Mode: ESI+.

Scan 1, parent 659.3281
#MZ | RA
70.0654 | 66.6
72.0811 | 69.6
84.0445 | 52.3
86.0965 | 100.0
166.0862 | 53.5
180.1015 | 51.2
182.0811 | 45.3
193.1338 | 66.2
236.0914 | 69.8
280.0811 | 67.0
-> Tentative composition C33H47N4O10+. Estimated probability 0.50. Elutes at 3.3 min.
Annotated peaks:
m/z 280.0811 C13H14NO6+
m/z 236.0914 C12H14NO4+
m/z 193.1338 C11H17N2O+
m/z 182.0811 C9H12NO3+
m/z 180.1015 C10H14NO2+
m/z 166.0862 C9H12NO2+
m/z 86.0965 C5H12N+
m/z 84.0445 C4H6NO+
m/z 72.0811 C4H10N+
m/z 70.0654 C4H8N+

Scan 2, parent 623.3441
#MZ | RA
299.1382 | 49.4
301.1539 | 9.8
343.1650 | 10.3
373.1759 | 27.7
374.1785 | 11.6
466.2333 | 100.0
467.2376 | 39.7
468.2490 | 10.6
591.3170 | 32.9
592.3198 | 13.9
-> Tentative composition C34H47N4O7+. A better scan would help confirm this. Estimated probability 0.67. Elutes at 3.3 min.
Annotated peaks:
m/z 591.3170 C33H43N4O6+ (CH4O lost)
m/z 468.2490 C26H34N3O5+
m/z 466.2333 C26H32N3O5+
m/z 373.1759 C20H25N2O5+
m/z 343.1650 C19H23N2O4+
m/z 301.1539 C17H21N2O3+
m/z 299.1382 C17H19N2O3+

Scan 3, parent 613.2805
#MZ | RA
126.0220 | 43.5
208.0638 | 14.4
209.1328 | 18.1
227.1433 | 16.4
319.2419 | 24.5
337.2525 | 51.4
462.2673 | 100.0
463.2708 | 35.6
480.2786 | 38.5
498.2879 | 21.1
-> [M+NH4]+ of C26H45NO10S2; a weak lead is 3-Sulfocholyltaurine, CC(CCC(=O)NCCS(=O)(=O)O)C1CCC2C3C(O)CC4CC(OS(=O)(=O)O)CCC4(C)C3CC(O)C12C or something close to it. Class: Steroids and steroid derivatives. Estimated probability 0.52. Elutes at 3.3 min.
Structure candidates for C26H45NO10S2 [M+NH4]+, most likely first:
3-Sulfocholyltaurine, CC(CCC(=O)NCCS(=O)(=O)O)C1CCC2C3C(O)CC4CC(OS(=O)(=O)O)CCC4(C)C3CC(O)C12C, p=0.28
CC(CCC(=O)NCCS(=O)(=O)O)C1CCC2C3C(OS(=O)(=O)O)CC4CC(O)CCC4(C)C3CC(O)C12C, p=0.14
CC(CCC(=O)NCCS(=O)(=O)O)C1CCC2C3C(O)CC4CC(O)CCC4(C)C3CC(OS(=O)(=O)O)C12C (in silico), p=0.03
not listed, p=0.55
Annotated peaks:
m/z 462.2673 C22H40NO9+
m/z 227.1433 C16H19O+
m/z 208.0638 C7H14NO4S+
m/z 126.0220 C2H8NO3S+

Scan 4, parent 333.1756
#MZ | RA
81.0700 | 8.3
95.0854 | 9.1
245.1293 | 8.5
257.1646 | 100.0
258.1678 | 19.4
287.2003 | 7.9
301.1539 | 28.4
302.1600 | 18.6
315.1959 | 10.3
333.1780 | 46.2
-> Low-mass fragments fit 95.0854 C7H11+, 81.0700 C6H9+. No formula scored well. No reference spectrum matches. Elutes at 3.3 min.

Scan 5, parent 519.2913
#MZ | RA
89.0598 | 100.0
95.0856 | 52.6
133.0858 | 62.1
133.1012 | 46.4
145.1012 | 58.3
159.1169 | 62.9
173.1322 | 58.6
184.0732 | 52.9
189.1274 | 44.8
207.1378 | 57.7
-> Low-mass fragments fit 173.1322 C13H17+, 159.1169 C12H15+, 145.1012 C11H13+, 95.0856 C7H11+, 89.0598 C4H9O2+. Possible markers: 89.0598 (polyethylene glycol unit). Candidate ion formulas, none certain: C24H43N2O10+ (95% of fragment height); C25H47N2O5S2+ (100% of fragment height). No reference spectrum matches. Elutes at 3.3 min.

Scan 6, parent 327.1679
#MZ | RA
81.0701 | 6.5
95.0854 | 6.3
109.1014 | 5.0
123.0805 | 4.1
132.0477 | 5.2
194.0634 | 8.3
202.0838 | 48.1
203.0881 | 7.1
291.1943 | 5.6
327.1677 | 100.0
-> Low-mass fragments fit 109.1014 C8H13+, 95.0854 C7H11+, 81.0701 C6H9+. No formula scored well. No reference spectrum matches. Elutes at 3.3 min.

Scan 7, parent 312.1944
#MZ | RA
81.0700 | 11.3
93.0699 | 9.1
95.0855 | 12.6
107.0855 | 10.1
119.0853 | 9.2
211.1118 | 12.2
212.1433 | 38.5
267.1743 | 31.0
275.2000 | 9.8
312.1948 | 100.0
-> Losses from the precursor: CH3NO to 267.1743. Low-mass fragments fit 119.0853 C9H11+, 107.0855 C8H11+, 95.0855 C7H11+, 93.0699 C7H9+, 81.0700 C6H9+. Candidate ion formulas, none certain: C20H26NO2+ (83% of fragment height). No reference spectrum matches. Elutes at 3.3 min.

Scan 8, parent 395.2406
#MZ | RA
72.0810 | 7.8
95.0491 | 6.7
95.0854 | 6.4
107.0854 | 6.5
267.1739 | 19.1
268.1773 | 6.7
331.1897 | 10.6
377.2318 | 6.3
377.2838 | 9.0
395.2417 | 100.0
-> Losses from the precursor: H2O to 377.2318. Low-mass fragments fit 107.0854 C8H11+, 95.0854 C7H11+, 72.0810 C4H10N+. No formula scored well. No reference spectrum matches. Elutes at 3.4 min.

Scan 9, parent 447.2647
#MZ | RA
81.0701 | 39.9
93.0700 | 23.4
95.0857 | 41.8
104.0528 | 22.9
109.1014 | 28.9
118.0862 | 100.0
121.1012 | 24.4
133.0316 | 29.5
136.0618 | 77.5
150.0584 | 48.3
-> Low-mass fragments fit 118.0862 C5H12NO2+, 109.1014 C8H13+, 95.0857 C7H11+, 93.0700 C7H9+, 81.0701 C6H9+. No formula scored well. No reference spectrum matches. Elutes at 3.4 min.

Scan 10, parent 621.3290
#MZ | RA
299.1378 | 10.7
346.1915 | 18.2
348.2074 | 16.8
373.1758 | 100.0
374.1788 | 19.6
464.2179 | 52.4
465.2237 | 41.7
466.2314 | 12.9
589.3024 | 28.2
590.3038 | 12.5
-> Tentative composition C34H45N4O7+. Estimated probability 0.74. Elutes at 3.4 min.
Annotated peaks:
m/z 589.3024 C33H41N4O6+ (CH4O lost)
m/z 466.2314 C26H32N3O5+
m/z 465.2237 C26H31N3O5+•
m/z 464.2179 C26H30N3O5+
m/z 373.1758 C20H25N2O5+
m/z 348.2074 C22H26N3O+
m/z 346.1915 C22H24N3O+
m/z 299.1378 C17H19N2O3+

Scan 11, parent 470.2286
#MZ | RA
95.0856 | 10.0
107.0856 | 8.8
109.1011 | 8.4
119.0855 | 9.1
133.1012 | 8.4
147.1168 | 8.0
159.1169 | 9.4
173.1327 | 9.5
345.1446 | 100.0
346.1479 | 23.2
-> Low-mass fragments fit 173.1327 C13H17+, 159.1169 C12H15+, 147.1168 C11H15+, 119.0855 C9H11+, 109.1011 C8H13+, 107.0856 C8H11+, 95.0856 C7H11+. Candidate ion formulas, none certain: C25H32N3O6+ (93% of fragment height). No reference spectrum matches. Elutes at 3.4 min.

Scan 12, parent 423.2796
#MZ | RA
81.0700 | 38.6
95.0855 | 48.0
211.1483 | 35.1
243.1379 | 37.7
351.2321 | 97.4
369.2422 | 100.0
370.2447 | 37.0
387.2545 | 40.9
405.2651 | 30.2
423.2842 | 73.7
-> Low-mass fragments fit 95.0855 C7H11+, 81.0700 C6H9+. No formula scored well. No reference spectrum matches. Elutes at 3.4 min.

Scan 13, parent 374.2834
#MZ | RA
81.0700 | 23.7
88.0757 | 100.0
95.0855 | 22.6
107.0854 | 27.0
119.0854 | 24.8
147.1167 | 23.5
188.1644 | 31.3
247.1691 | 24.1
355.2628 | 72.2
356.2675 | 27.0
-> Low-mass fragments fit 147.1167 C11H15+, 119.0854 C9H11+, 107.0854 C8H11+, 95.0855 C7H11+, 88.0757 C4H10NO+, 81.0700 C6H9+. No formula scored well. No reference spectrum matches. Elutes at 3.4 min.

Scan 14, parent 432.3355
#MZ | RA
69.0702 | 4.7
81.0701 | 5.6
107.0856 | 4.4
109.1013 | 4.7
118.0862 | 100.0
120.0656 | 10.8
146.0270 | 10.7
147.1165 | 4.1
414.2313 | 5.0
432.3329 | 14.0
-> Low-mass fragments fit 120.0656 C4H10NO3+, 118.0862 C5H12NO2+, 81.0701 C6H9+. No formula scored well. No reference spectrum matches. Elutes at 3.4 min.

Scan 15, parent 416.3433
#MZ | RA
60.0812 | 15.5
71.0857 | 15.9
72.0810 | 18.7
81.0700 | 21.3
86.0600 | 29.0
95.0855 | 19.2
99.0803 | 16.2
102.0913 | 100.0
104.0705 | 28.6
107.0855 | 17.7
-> Low-mass fragments fit 107.0855 C8H11+, 104.0705 C4H10NO2+, 95.0855 C7H11+, 86.0600 C4H8NO+, 81.0700 C6H9+, 72.0810 C4H10N+, 71.0857 C5H11+, 60.0812 C3H10N+. No formula scored well. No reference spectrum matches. Elutes at 3.4 min.

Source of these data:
Source: Mus musculus
Instrument: Q Exactive
Preparation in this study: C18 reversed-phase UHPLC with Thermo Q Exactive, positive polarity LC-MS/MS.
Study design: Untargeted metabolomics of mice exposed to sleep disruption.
Treatment: sleep disruption (group not specified)
Method: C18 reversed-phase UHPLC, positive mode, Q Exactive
Strain: C57BL/6N
Title: ONR MouseStudy
Accession: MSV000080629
